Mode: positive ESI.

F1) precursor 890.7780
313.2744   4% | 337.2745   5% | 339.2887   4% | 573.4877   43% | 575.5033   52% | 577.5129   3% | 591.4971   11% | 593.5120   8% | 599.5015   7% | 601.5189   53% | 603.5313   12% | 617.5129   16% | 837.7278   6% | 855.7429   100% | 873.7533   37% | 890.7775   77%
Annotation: Best ion formula, uncertain: C55H104NO7+. Eluted at 544 s.
Peak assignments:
890.7775 C55H104NO7+ precursor
873.7533 C55H101O7+ loss of NH3
855.7429 C55H99O6+ loss of H2O + NH3
837.7278 C55H97O5+ loss of 2 H2O + NH3
617.5129 C39H69O5+
603.5313 C39H71O4+
601.5189 C39H69O4+
593.5120 C37H69O5+
591.4971 C37H67O5+
575.5033 C37H67O4+
573.4877 C37H65O4+
339.2887 C21H39O3+
337.2745 C21H37O3+
313.2744 C19H37O3+

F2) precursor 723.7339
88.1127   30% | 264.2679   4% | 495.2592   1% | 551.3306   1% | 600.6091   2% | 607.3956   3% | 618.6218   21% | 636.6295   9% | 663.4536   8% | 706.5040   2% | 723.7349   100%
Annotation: Low-mass fragments fit 88.1127 C5H14N+. Candidate ion formulas, none certain: C46H95N2O3+ 0.27. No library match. Eluted at 520 s.

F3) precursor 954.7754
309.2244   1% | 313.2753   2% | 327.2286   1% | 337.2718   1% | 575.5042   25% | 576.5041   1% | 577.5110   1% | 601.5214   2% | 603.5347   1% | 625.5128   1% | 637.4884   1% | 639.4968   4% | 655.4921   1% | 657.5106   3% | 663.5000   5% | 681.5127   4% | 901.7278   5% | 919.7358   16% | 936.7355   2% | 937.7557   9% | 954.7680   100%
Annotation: Losses from the precursor: H2O + NH3 to 919.7358. Formula: undetermined. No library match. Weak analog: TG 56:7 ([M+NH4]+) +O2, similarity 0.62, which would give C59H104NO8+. Eluted at 519 s.

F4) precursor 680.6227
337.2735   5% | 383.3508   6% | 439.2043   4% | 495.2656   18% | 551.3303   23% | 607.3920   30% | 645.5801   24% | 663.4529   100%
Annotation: Best ion formula, uncertain: C42H82NO5+. A better scan would help confirm this. Much of the strong signal is not assigned to this ion. Eluted at 525 s.

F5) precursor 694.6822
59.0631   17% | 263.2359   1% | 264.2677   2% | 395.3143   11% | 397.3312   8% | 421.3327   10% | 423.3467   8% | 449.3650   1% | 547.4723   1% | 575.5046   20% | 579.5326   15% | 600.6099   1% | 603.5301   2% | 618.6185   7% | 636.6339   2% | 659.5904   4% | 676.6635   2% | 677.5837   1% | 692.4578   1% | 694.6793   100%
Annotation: Reads as inorganic or metal-containing ion. A better scan would help confirm this. Eluted at 520 s.

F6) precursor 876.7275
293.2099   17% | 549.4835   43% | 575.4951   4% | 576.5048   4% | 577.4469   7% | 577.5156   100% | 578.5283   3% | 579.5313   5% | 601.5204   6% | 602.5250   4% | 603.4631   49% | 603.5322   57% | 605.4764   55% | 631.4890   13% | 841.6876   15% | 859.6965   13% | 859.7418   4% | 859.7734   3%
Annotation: Best ion formula, uncertain: C53H98NO8+. Eluted at 518 s.
Peak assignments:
841.6876 C53H93O7+ loss of H2O + NH3
605.4764 C37H65O6+
603.5322 C39H71O4+
603.4631 C37H63O6+
601.5204 C39H69O4+
579.5313 C37H71O4+
577.5156 C37H69O4+
577.4469 C35H61O6+
293.2099 C18H29O3+

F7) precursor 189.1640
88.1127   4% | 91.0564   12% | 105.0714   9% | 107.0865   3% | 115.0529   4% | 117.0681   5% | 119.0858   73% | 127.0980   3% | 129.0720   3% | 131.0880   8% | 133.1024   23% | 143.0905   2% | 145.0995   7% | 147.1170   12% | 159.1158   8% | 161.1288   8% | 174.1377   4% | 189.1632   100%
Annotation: The ion is C14H21+. A better scan would help confirm this. Eluted at 542 s.
Peak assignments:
189.1632 C14H21+ precursor
159.1158 C12H15+ loss of C2H6
147.1170 C11H15+ loss of C3H6
119.0858 C9H11+ loss of C5H10
107.0865 C8H11+ loss of C6H10

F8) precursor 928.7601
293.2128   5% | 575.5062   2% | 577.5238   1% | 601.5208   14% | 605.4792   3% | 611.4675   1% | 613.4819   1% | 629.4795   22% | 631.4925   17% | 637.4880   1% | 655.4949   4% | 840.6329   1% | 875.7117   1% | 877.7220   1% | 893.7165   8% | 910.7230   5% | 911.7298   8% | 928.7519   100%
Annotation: The ion is C55H103NNaO8+. This ion alone may not settle the call. Eluted at 526 s.
Peak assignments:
928.7519 C55H103NNaO8+ precursor
911.7298 C55H100NaO8+ loss of NH3
655.4949 C39H68NaO6+
613.4819 C37H66NaO5+
611.4675 C37H64NaO5+
601.5208 C39H69O4+
575.5062 C37H67O4+
293.2128 C18H29O3+

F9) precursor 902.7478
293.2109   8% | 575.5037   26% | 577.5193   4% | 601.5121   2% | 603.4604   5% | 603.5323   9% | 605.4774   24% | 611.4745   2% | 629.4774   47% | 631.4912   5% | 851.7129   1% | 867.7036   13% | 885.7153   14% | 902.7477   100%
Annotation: Best ion formula, uncertain: C55H100NO8+. Eluted at 525 s.
Peak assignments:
902.7477 C55H100NO8+ precursor
885.7153 C55H97O8+ loss of NH3
867.7036 C55H95O7+ loss of H2O + NH3
631.4912 C39H67O6+
629.4774 C39H65O6+
605.4774 C37H65O6+
603.5323 C39H71O4+
603.4604 C37H63O6+
577.5193 C37H69O4+
575.5037 C37H67O4+
293.2109 C18H29O3+

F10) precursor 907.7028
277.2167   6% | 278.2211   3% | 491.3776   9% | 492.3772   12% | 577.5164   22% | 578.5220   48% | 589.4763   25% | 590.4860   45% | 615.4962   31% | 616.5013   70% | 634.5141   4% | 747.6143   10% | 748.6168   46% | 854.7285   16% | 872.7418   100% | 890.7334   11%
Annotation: The ion is C55H96NaO8+. Likely class: Glycerolipids. This ion alone may not settle the call. Eluted at 526 s.
Peak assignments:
277.2167 C18H29O2+

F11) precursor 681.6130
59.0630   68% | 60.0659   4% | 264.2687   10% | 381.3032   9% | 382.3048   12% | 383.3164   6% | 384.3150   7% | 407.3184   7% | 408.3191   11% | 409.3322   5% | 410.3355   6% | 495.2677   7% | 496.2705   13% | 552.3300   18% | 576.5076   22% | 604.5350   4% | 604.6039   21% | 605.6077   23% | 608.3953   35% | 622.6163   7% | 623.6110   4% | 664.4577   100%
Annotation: The ion is C41H81N2O5+. This ion alone may not settle the call. Eluted at 508 s.

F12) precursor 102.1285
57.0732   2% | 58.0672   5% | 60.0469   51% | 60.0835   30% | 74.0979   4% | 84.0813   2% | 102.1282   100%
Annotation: Best ion formula, uncertain: C6H16N+. Eluted at 517 s.

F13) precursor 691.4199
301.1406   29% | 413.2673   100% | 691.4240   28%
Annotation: Best ion formula, uncertain: C40H60NaO8+. Eluted at 525 s.
Peak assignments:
691.4240 C40H60NaO8+ precursor
301.1406 C16H22NaO4+

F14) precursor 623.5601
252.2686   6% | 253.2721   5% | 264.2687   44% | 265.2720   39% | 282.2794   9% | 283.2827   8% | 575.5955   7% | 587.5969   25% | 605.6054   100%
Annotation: Best ion formula, uncertain: C39H75O5+. Much of the strong signal is not assigned to this ion. Eluted at 510 s.

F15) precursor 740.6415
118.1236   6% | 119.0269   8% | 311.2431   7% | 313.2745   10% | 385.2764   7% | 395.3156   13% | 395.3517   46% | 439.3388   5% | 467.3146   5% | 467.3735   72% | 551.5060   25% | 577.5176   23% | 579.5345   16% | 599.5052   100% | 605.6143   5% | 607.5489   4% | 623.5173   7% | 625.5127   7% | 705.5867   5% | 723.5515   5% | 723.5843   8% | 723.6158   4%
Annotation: The ion is C44H86NO7+. Likely class: Glycerolipids. A better scan would help confirm this. Eluted at 505 s.
Peak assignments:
723.6158 C44H83O7+ loss of NH3
607.5489 C42H71O2+ loss of C2H15NO5
579.5345 C37H71O4+ loss of C7H15NO3
577.5176 C37H69O4+ loss of C7H17NO3
551.5060 C35H67O4+ loss of C9H19NO3
467.3735 C28H51O5+
395.3517 C25H47O3+
395.3156 C24H43O4+
313.2745 C19H37O3+

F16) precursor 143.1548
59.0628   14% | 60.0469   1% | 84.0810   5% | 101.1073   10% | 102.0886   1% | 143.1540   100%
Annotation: C8H19N2+; most likely C8H18N2 as [M+H]+. No structure assigned. Likely class: Organonitrogen compounds. Eluted at 517 s.
Peak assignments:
143.1540 C8H19N2+ precursor
101.1073 C5H13N2+ loss of C3H6
84.0810 C5H10N+ loss of C3H9N
Chance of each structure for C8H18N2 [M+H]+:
N,N'-di(propan-2-yl)ethene-1,2-diamine, CC(C)NC=CNC(C)C (0.06)
N,N'-di(propan-2-yl)ethanimidamide, CC(=NC(C)C)NC(C)C (0.06)
other (0.88)

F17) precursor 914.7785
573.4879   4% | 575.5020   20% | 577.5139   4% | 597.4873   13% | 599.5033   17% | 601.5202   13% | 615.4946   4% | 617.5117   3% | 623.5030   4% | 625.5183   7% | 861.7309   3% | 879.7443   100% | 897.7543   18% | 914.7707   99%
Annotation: Losses from the precursor: NH3 to 897.7543, H2O + NH3 to 879.7443. Formula: undetermined. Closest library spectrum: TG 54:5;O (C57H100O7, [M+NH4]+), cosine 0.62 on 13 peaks; too weak to name it. Eluted at 541 s.

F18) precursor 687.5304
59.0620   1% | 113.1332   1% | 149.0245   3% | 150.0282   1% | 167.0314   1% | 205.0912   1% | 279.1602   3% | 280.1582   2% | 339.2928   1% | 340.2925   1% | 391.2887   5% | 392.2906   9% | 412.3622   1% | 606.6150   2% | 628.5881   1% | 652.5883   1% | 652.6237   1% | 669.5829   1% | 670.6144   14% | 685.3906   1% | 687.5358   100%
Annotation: Best ion formula, uncertain: C41H76KO5+. This ion alone may not settle the call. Eluted at 513 s.

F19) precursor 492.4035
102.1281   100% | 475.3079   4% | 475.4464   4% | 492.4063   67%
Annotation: Best ion formula, uncertain: C30H54NO4+. Eluted at 514 s.

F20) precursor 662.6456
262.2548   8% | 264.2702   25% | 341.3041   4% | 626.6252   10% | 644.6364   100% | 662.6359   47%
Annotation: Tentatively the lipid Cer 43:2;O2 (C43H83NO3, [M+H]+). Eluted at 522 s.
Peak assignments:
644.6364 C43H82NO2+ loss of H2O
626.6252 C43H80NO+ loss of 2 H2O
264.2702 C18H34N+

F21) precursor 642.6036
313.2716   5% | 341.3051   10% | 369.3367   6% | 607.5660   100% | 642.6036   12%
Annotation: Best ion formula, uncertain: C39H80NO5+. Eluted at 533 s.
Peak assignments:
642.6036 C39H80NO5+ precursor
607.5660 C39H75O4+ loss of H2O + NH3
369.3367 C23H45O3+
341.3051 C21H41O3+

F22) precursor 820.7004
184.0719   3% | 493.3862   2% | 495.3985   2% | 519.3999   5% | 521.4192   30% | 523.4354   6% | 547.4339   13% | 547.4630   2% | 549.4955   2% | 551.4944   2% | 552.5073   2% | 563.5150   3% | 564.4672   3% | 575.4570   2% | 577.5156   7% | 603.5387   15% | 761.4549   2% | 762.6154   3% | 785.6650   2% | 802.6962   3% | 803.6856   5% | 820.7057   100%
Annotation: Best ion formula, uncertain: C50H94NO7+. Eluted at 528 s.
Peak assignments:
820.7057 C50H94NO7+ precursor
802.6962 C50H92NO6+ loss of H2O
785.6650 C50H89O6+ loss of H2O + NH3
603.5387 C39H71O4+
577.5156 C37H69O4+
547.4339 C34H59O5+
523.4354 C32H59O5+
521.4192 C32H57O5+
493.3862 C30H53O5+

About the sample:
Organism: Mus musculus
Method: QTOF positive mode
Medium: high fat diet for 10 weeks
Material: liver
Genotype: knockout
Title: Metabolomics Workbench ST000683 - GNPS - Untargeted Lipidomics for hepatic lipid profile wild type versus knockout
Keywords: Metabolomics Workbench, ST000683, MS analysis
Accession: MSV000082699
